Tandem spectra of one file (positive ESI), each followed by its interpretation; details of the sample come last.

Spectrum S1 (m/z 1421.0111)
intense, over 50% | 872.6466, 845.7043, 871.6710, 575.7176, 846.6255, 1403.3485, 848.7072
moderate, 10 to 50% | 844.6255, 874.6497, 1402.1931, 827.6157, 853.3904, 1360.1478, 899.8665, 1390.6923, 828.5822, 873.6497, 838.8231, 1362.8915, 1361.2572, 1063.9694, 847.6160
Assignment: Tentative composition C77H146NO17P2+. The selected precursor is its M+2 isotope peak. Retention 3943 s.

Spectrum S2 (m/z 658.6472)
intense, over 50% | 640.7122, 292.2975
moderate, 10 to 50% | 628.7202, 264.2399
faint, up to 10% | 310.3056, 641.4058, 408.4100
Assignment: Ion formula C44H84NO2+; adduct and structure open. A better scan would help confirm this. Some main peaks are unassigned, so the spectrum may be mixed. Retention 3937 s.

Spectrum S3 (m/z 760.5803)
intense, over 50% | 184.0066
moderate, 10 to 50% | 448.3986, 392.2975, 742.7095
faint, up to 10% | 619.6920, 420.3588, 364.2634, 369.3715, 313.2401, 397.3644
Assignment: Tentatively the lipid PC 34:1 (C42H82NO8P, [M+H]+). A better scan would help confirm this. Retention 3940 s.
Peak assignments: 448.3986 C25H54NO5+ | 420.3588 C23H51NO3P+ | 369.3715 C24H49O2+ | 364.2634 C25H34NO+

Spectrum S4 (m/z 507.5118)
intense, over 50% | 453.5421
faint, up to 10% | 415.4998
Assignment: Tentative composition C34H67O2+. A better scan would help confirm this. Some main peaks are unassigned, so the spectrum may be mixed. Retention 3950 s.

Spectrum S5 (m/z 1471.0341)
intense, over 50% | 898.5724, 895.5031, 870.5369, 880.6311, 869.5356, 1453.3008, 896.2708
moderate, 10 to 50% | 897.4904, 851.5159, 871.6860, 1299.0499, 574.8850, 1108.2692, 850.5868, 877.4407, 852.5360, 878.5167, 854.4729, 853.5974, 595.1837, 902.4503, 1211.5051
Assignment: Tentative composition C81H150NO17P2+. Some main peaks are unassigned, so the spectrum may be mixed. Retention 3952 s.

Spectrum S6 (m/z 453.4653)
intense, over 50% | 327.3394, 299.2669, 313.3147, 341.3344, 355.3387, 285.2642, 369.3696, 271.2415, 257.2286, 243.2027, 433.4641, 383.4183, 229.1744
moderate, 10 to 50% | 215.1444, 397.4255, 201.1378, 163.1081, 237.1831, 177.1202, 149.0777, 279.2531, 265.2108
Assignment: Tentative composition C30H61O2+. Some main peaks are unassigned, so the spectrum may be mixed. Retention 3950 s.

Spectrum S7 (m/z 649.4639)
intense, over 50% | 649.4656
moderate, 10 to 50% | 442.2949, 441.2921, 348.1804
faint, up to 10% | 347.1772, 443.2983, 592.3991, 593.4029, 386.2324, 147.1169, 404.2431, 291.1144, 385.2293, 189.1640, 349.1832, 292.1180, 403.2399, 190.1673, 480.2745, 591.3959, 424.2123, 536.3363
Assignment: Tentative composition C42H64O3P+. The selected precursor is its M+2 isotope peak. Retention 3935 s.

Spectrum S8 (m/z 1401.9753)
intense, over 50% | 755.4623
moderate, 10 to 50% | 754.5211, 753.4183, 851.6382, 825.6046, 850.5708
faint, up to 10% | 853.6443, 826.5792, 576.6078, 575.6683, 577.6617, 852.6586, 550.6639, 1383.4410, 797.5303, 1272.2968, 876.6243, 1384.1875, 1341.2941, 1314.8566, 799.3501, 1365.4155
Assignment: Tentative composition C77H143O17P2+. This ion alone may not settle the call. Some main peaks are unassigned, so the spectrum may be mixed. Retention 3934 s.

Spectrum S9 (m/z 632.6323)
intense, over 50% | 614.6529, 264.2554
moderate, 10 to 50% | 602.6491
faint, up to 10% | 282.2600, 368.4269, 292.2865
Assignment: Ion formula C42H82NO2+; adduct and structure open. A better scan would help confirm this. Some main peaks are unassigned, so the spectrum may be mixed. Retention 3939 s.

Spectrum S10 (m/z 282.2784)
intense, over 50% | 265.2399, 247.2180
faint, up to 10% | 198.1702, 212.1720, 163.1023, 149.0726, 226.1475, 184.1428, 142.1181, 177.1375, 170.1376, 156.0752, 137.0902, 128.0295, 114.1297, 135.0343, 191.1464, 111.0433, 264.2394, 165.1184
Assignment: Tentative composition C18H36NO+. A better scan would help confirm this. Retention 3951 s.

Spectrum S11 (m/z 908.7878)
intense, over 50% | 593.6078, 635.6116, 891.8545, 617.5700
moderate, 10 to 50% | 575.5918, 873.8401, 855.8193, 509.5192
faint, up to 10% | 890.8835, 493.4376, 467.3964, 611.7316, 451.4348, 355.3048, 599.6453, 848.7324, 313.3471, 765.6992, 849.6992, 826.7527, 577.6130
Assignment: Tentative composition C55H106NO8+. A better scan would help confirm this. Retention 3930 s.

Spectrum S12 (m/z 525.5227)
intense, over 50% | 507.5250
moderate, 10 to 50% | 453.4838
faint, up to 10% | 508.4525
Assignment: Tentative composition C34H69O3+. This ion alone may not settle the call. Some main peaks are unassigned, so the spectrum may be mixed. Retention 3953 s.

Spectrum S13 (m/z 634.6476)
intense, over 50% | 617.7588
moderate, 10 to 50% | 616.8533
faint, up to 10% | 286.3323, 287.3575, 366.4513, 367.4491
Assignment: Ion formula C42H84NO2+; adduct and structure open. A better scan would help confirm this. Some main peaks are unassigned, so the spectrum may be mixed. Retention 3933 s.

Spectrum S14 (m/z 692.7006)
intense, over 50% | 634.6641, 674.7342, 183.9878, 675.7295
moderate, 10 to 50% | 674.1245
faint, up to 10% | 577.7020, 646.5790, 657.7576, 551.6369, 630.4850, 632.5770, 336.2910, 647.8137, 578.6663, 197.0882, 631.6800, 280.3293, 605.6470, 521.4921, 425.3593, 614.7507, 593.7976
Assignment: Likely inorganic or metal-containing ion. Retention 3935 s.

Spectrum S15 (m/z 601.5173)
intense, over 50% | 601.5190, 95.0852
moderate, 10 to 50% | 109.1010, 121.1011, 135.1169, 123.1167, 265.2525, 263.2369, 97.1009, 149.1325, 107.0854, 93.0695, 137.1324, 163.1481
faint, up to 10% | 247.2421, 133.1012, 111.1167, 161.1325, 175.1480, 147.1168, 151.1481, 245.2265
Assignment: C39H69O4+; most likely C39H70O5 as [M+H-H2O]+. No structure assigned. Retention 3953 s.
Peak assignments: 601.5190 C39H69O4+ (precursor) | 265.2525 C18H33O+ | 263.2369 C18H31O+ | 247.2421 C18H31+ | 245.2265 C18H29+ | 175.1480 C13H19+ | 163.1481 C12H19+ | 161.1325 C12H17+ | 151.1481 C11H19+ | 149.1325 C11H17+ | 147.1168 C11H15+ | 137.1324 C10H17+ | 135.1169 C10H15+ | 133.1012 C10H13+ | 123.1167 C9H15+ | 121.1011 C9H13+ | 111.1167 C8H15+ | 109.1010 C8H13+ | 107.0854 C8H11+ | 97.1009 C7H13+ | 95.0852 C7H11+ | 93.0695 C7H9+

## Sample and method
Species: Homo sapiens
Acquired on: LTQ Orbitrap Velos
Study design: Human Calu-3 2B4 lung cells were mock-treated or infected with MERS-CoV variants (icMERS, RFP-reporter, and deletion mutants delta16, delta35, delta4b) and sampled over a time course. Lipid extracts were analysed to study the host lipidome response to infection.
This injection: time: 3 hours; material: Calu-3 2B4 cells; treatment: MERS-CoV delta16 mutant infection; method: lipidomics, positive mode
Project: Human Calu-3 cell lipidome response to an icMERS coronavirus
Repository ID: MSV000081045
